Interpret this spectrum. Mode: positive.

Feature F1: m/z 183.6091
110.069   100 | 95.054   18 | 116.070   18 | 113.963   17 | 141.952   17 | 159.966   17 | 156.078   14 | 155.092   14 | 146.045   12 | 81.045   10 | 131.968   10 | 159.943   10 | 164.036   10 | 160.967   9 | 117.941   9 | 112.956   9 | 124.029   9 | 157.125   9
Not annotated. Eluted at 65 s.

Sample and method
Study organism: Homo sapiens
MS platform: maXis
Medium: brain heart infusion broth
Setting: anaerobic
Material: culture supernatant
Method: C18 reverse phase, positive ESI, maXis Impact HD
Extract: SPE, 100% methanol elution
Strain: Bacteroides sp. 2 1 22
Title: HMP cultures full set
Tags: bacteria, cultures, gut
